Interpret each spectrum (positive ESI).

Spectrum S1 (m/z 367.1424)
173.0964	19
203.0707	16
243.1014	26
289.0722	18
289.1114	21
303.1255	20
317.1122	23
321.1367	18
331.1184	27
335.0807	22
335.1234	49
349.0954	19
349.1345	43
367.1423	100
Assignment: Precursor loses H2O to 349.1345. No confident formula. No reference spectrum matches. Retention 184 s.

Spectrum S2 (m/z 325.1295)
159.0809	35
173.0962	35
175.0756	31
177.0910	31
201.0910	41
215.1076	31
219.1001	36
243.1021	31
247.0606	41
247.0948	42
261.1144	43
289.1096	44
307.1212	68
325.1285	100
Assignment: C16H21O7+; most likely C16H20O7 as [M+H]+. No structure assigned. Confidence 0.88. Retention 189 s.
Annotated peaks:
m/z 159.0809 C11H11O+
m/z 173.0962 C12H13O+
m/z 175.0756 C11H11O2+
m/z 177.0910 C11H13O2+
m/z 201.0910 C13H13O2+
m/z 215.1076 C14H15O2+
m/z 243.1021 C15H15O3+ (CH6O4 lost)
m/z 247.0606 C13H11O5+ (C3H10O2 lost)
m/z 261.1144 C15H17O4+ (CH2O2 + H2O lost)
m/z 289.1096 C16H17O5+ (2 H2O lost)
m/z 325.1285 C16H21O7+ precursor

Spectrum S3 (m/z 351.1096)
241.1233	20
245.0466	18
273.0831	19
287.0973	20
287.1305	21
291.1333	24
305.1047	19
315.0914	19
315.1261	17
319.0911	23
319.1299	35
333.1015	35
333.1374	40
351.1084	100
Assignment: Ion formula C17H19O8+; adduct and structure open. This scan alone may not settle the call. Retention 185 s.

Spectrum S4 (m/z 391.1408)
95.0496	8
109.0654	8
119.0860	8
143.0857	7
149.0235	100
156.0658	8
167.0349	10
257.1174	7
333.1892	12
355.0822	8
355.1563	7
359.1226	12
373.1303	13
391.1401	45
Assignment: Tentative composition C20H23O8+. This scan alone may not settle the call. Confidence 0.76. Retention 200 s.
Annotated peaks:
m/z 95.0496 C6H7O+
m/z 109.0654 C7H9O+
m/z 119.0860 C9H11+
m/z 143.0857 C11H11+
m/z 149.0235 C8H5O3+
m/z 167.0349 C8H7O4+
m/z 257.1174 C16H17O3+
m/z 373.1303 C20H21O7+ (H2O lost)
m/z 391.1401 C20H23O8+ precursor
Candidates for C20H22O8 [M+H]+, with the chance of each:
0.10 Cordyanhydride A, CCC=CC1=C(CC(CC)CC2=C(CCC(=O)O)C(=O)OC2=O)C(=O)OC1=O
0.90 other

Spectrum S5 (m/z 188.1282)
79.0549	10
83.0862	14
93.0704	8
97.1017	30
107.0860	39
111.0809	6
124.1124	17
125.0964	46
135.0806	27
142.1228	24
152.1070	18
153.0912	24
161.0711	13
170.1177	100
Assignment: Tentatively 9-amino-9-oxononanoic acid, NC(=O)CCCCCCCC(=O)O (C9H17NO3, [M+H]+). Confidence 0.53. Retention 192 s.
Annotated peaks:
m/z 79.0549 C6H7+
m/z 83.0862 C6H11+
m/z 93.0704 C7H9+ (C2H9NO3 lost)
m/z 97.1017 C7H13+ (C2H5NO3 lost)
m/z 107.0860 C8H11+ (CH7NO3 lost)
m/z 111.0809 C7H11O+ (C2H7NO2 lost)
m/z 124.1124 C8H14N+ (CH2O2 + H2O lost)
m/z 125.0964 C8H13O+ (CH5NO2 lost)
m/z 135.0806 C9H11O+ (2 H2O + NH3 lost)
m/z 142.1228 C8H16NO+ (CH2O2 lost)
m/z 152.1070 C9H14NO+ (2 H2O lost)
m/z 153.0912 C9H13O2+ (H2O + NH3 lost)
m/z 170.1177 C9H16NO2+ (H2O lost)
Candidates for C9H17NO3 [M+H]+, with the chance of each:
0.53 9-amino-9-oxononanoic acid, NC(=O)CCCCCCCC(=O)O
0.07 8-amino-7-oxononanoic acid, CC(N)C(=O)CCCCCC(=O)O
0.05 8-amino-2-methyl-8-oxooctanoic acid, CC(CCCCCC(N)=O)C(=O)O
0.35 other

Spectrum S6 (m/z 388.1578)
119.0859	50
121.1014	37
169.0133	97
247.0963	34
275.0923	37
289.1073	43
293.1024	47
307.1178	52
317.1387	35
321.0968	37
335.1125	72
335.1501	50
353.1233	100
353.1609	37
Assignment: Likely metal adduct ion. Confidence 0.63. Retention 197 s.

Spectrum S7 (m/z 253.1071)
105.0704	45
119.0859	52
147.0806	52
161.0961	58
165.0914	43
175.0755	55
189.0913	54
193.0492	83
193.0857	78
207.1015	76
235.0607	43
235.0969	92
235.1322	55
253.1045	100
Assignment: Precursor loses H2O to 235.0969, CH2O2 to 207.1015, C2H4O2 to 193.0857, CH2O2 + H2O to 189.0913. Small ions: 119.0859 C9H11+, 105.0704 C8H9+. No confident formula. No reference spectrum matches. Retention 195 s.

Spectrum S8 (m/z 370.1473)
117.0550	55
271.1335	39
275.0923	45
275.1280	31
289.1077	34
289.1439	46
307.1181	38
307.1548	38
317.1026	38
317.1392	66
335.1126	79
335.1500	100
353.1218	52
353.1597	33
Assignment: C17H24NO8+; most likely C17H20O8 as [M+NH4]+. No structure assigned. Confidence 0.84. Retention 208 s.
Annotated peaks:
m/z 117.0550 C5H9O3+
m/z 275.0923 C15H15O5+ (C2H9NO3 lost)
m/z 275.1280 C16H19O4+ (CH5NO4 lost)
m/z 289.1077 C16H17O5+ (CH7NO3 lost)
m/z 307.1181 C16H19O6+ (CH5NO2 lost)
m/z 317.1026 C17H17O6+ (2 H2O + NH3 lost)
m/z 335.1126 C17H19O7+ (H2O + NH3 lost)

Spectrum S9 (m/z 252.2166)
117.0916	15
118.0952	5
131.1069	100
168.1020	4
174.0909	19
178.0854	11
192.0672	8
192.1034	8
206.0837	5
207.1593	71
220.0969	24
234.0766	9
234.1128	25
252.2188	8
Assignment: C12H30NO4+; most likely C12H26O4 as [M+NH4]+. No structure assigned. This scan alone may not settle the call. Confidence 0.85. Retention 203 s.
Annotated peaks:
m/z 117.0916 C6H13O2+
m/z 131.1069 C7H15O2+
m/z 207.1593 C10H23O4+ (C2H7N lost)
m/z 252.2188 C12H30NO4+ precursor

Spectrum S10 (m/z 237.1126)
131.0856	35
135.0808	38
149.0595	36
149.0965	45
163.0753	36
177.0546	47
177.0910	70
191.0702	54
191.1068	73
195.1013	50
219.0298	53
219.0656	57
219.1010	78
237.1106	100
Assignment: Precursor loses CH2O2 to 191.1068, C2H4O2 to 177.0910. Small ions: 131.0856 C10H11+. No confident formula. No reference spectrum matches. Retention 193 s.

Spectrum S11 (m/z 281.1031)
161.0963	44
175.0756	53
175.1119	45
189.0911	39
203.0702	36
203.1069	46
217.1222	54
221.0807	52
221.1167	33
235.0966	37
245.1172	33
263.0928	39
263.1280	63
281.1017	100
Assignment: Ion formula C14H17O6+; adduct and structure open. Confidence 0.94. Retention 203 s.
Annotated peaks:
m/z 161.0963 C11H13O+
m/z 175.0756 C11H11O2+
m/z 175.1119 C12H15O+
m/z 189.0911 C12H13O2+ (C2H4O4 lost)
m/z 203.0702 C12H11O3+ (C2H6O3 lost)
m/z 203.1069 C13H15O2+ (CH2O4 lost)
m/z 221.0807 C12H13O4+ (C2H4O2 lost)
m/z 235.0966 C13H15O4+ (CH2O2 lost)
m/z 263.0928 C14H15O5+ (H2O lost)
m/z 281.1017 C14H17O6+ precursor

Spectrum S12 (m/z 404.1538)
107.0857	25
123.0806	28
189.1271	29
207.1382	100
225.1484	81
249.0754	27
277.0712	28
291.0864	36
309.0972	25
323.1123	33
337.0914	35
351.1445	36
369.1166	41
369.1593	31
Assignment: C17H26NO10+; most likely C17H22O10 as [M+NH4]+. No structure assigned. This scan alone may not settle the call. Confidence 0.76. Retention 202 s.
Annotated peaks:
m/z 107.0857 C8H11+
m/z 123.0806 C8H11O+
m/z 207.1382 C13H19O2+
m/z 225.1484 C13H21O3+
m/z 277.0712 C14H13O6+
m/z 291.0864 C15H15O6+
m/z 309.0972 C15H17O7+ (C2H9NO3 lost)
m/z 323.1123 C16H19O7+ (CH7NO3 lost)
m/z 337.0914 C16H17O8+ (CH9NO2 lost)

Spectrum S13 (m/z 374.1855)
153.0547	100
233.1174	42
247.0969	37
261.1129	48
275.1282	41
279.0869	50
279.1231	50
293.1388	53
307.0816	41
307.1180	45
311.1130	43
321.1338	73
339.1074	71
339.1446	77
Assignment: Likely metal adduct ion. Confidence 0.68. Retention 206 s.

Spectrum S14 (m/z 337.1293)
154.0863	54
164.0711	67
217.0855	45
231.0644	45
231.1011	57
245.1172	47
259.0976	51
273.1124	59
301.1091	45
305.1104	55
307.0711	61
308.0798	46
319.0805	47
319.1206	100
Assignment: Precursor loses H2O to 319.1206, 2 H2O to 301.1091. No confident formula. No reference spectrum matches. Retention 194 s.

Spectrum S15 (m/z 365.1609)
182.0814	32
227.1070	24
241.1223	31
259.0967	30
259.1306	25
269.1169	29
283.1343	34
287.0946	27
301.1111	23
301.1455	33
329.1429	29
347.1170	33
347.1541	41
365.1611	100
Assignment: C19H25O7+; most likely C19H24O7 as [M+H]+. No structure assigned. Confidence 0.84. Retention 208 s.
Annotated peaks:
m/z 227.1070 C15H15O2+
m/z 241.1223 C16H17O2+
m/z 259.0967 C15H15O4+
m/z 269.1169 C17H17O3+ (C2H8O4 lost)
m/z 283.1343 C18H19O3+ (CH6O4 lost)
m/z 301.1455 C18H21O4+ (CH2O2 + H2O lost)
m/z 365.1611 C19H25O7+ precursor

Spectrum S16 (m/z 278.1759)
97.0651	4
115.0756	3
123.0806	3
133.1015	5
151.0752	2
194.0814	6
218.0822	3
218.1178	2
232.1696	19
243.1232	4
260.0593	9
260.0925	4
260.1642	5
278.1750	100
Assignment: C16H24NO3+; most likely C16H23NO3 as [M+H]+. No structure assigned. This scan alone may not settle the call. Confidence 0.74. Retention 185 s.
Annotated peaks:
m/z 97.0651 C6H9O+
m/z 115.0756 C6H11O2+
m/z 123.0806 C8H11O+
m/z 133.1015 C10H13+
m/z 151.0752 C9H11O2+
m/z 194.0814 C10H12NO3+ (C6H12 lost)
m/z 218.1178 C13H16NO2+ (C3H8O lost)
m/z 232.1696 C15H22NO+ (CH2O2 lost)
m/z 260.1642 C16H22NO2+ (H2O lost)
m/z 278.1750 C16H24NO3+ precursor

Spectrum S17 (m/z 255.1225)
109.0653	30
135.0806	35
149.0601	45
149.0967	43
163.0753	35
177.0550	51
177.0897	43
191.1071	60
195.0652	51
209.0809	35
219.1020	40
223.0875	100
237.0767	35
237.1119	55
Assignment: C13H19O5+; most likely C13H18O5 as [M+H]+. No structure assigned. This scan alone may not settle the call. Confidence 0.77. Retention 190 s.
Annotated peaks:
m/z 109.0653 C7H9O+
m/z 135.0806 C9H11O+
m/z 149.0601 C9H9O2+
m/z 149.0967 C10H13O+
m/z 163.0753 C10H11O2+ (C3H8O3 lost)
m/z 177.0550 C10H9O3+ (C3H10O2 lost)
m/z 191.1071 C12H15O2+ (CH2O2 + H2O lost)
m/z 195.0652 C10H11O4+ (C3H8O lost)
m/z 209.0809 C11H13O4+ (C2H6O lost)
m/z 219.1020 C13H15O3+ (2 H2O lost)
m/z 237.1119 C13H17O4+ (H2O lost)

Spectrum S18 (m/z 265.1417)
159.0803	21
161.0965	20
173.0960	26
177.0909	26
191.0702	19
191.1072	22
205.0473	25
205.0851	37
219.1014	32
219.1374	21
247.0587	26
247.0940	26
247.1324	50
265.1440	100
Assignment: Ion formula C15H21O4+; adduct and structure open. Confidence 1.00. Retention 200 s.
Annotated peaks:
m/z 159.0803 C11H11O+
m/z 161.0965 C11H13O+
m/z 173.0960 C12H13O+ (C3H8O3 lost)
m/z 177.0909 C11H13O2+ (C4H8O2 lost)
m/z 191.0702 C11H11O3+ (C4H10O lost)
m/z 191.1072 C12H15O2+ (C3H6O2 lost)
m/z 219.1014 C13H15O3+ (C2H6O lost)
m/z 265.1440 C15H21O4+ precursor

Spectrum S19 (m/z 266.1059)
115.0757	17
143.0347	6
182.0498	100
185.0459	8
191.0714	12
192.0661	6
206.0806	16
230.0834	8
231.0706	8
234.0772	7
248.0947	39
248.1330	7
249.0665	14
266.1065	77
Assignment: Likely calcium adduct ion: CaC12H20NO3+. Confidence 0.50. Retention 202 s.

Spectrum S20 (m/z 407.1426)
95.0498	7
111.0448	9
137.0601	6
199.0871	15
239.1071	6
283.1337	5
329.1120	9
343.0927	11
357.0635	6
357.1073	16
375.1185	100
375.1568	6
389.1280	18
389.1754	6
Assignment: Precursor loses CH4O to 375.1185. Ranked ion formulas (unconfirmed): C20H24FN2O4S+ (score 0.87, explains 81%). Top candidate: [M+H]+ of C20H23FN2O4S. Assuming C20H24FN2O4S+: fragments: 375.1185 C19H20FN2O3S+, 357.1073 C19H18FN2O2S+, 343.0927 C18H16FN2O2S+, 329.1120 C18H18FN2OS+, 199.0871 C12H11N2O+, 137.0601 C8H9O2+. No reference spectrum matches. Retention 184 s.

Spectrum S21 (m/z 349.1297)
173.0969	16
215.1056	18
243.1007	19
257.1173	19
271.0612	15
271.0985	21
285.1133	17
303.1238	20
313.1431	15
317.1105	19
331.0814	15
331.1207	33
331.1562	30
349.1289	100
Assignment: Likely calcium adduct ion: CaC15H26O5Na+. Confidence 0.55. Retention 207 s.

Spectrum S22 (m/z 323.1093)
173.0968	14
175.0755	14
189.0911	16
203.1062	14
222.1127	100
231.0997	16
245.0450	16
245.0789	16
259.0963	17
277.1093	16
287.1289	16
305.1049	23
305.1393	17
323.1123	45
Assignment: Tentative composition C14H20NaO7+. This scan alone may not settle the call. Retention 191 s.

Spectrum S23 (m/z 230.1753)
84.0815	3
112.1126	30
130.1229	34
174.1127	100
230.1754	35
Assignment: Likely Icaridin, CCC(C)OC(=O)N1CCCCC1CCO (C12H23NO3, [M+H]+). Confidence 0.81. Retention 188 s.
Annotated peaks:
m/z 112.1126 C7H14N+
m/z 130.1229 C7H16NO+
m/z 174.1127 C8H16NO3+ (C4H8 lost)
m/z 230.1754 C12H24NO3+ precursor
Candidates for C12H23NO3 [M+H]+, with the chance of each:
0.81 Icaridin, CCC(C)OC(=O)N1CCCCC1CCO
0.19 other

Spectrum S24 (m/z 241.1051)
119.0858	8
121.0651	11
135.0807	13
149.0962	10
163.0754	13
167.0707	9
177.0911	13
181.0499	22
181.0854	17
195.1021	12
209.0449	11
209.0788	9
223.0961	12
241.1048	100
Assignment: Tentative composition C10H18NaO5+. This ion alone may not settle the call. Confidence 0.88. Retention 194 s.
Annotated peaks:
m/z 119.0858 C9H11+
m/z 121.0651 C8H9O+
m/z 135.0807 C9H11O+
m/z 149.0962 C10H13O+ (H5NaO4 lost)
m/z 163.0754 C10H11O2+ (H7NaO3 lost)
m/z 167.0707 C9H11O3+ (CH7NaO2 lost)
m/z 209.0788 C9H14NaO4+ (CH4O lost)
m/z 223.0961 C10H16NaO4+ (H2O lost)
m/z 241.1048 C10H18NaO5+ precursor

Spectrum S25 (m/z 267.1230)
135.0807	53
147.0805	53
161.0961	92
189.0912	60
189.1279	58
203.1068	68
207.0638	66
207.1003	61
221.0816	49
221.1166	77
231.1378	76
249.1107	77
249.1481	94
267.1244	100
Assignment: Ion formula C14H19O5+; adduct and structure open. Confidence 0.99. Retention 198 s.
Annotated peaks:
m/z 135.0807 C9H11O+
m/z 147.0805 C10H11O+
m/z 161.0961 C11H13O+
m/z 189.0912 C12H13O2+ (C2H6O3 lost)
m/z 189.1279 C13H17O+ (CH2O4 lost)
m/z 203.1068 C13H15O2+ (CH2O2 + H2O lost)
m/z 221.0816 C12H13O4+ (C2H6O lost)
m/z 267.1244 C14H19O5+ precursor
Candidates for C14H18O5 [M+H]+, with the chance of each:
0.10 CC1C(=O)OC2C(=O)C3(CCC(=O)O3)C(C)CCC12
0.90 other

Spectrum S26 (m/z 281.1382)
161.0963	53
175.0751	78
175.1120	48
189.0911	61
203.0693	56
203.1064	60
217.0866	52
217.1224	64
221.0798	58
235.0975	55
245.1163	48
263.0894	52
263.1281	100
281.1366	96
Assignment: Precursor loses H2O to 263.1281, C2H6O to 235.0975, CH2O2 + H2O to 217.1224. No confident formula. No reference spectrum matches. Retention 195 s.

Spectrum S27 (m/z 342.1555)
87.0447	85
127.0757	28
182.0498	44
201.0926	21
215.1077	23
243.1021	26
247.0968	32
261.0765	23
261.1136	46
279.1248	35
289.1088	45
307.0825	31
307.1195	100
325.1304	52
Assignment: Likely calcium adduct ion: CaC12H30O8+. Confidence 0.62. Retention 187 s.

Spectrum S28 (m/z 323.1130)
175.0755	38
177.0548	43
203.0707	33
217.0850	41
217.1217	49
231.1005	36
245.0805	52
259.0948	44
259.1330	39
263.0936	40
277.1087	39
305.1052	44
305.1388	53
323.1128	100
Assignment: Tentative composition C16H19O7+. This scan alone may not settle the call. Confidence 0.77. Retention 204 s.
Annotated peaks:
m/z 175.0755 C11H11O2+
m/z 177.0548 C10H9O3+
m/z 203.0707 C12H11O3+
m/z 245.0805 C14H13O4+ (C2H6O3 lost)
m/z 263.0936 C14H15O5+ (C2H4O2 lost)
m/z 277.1087 C15H17O5+ (CH2O2 lost)
m/z 323.1128 C16H19O7+ precursor

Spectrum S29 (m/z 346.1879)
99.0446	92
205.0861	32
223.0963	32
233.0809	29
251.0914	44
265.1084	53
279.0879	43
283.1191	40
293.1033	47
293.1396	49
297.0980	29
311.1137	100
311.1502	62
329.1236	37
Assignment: C16H28NO7+; most likely C16H24O7 as [M+NH4]+. No structure assigned. Confidence 0.93. Retention 201 s.
Annotated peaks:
m/z 99.0446 C5H7O2+
m/z 233.0809 C13H13O4+
m/z 251.0914 C13H15O5+ (C3H13NO2 lost)
m/z 265.1084 C14H17O5+ (C2H11NO2 lost)
m/z 283.1191 C14H19O6+ (C2H9NO lost)
m/z 293.1396 C16H21O5+ (2 H2O + NH3 lost)
m/z 311.1502 C16H23O6+ (H2O + NH3 lost)

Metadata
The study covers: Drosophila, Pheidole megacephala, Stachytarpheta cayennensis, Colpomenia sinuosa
Mass spectrometer: Q Exactive
Preparation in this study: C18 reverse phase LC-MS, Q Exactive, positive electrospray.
Sample metadata: extract: methanol (100%); method: C18 reverse phase, positive mode, Q Exactive; latitude and longitude as deposited: 21.62 N, 158.02 W; material: seawater dissolved organic matter
Study: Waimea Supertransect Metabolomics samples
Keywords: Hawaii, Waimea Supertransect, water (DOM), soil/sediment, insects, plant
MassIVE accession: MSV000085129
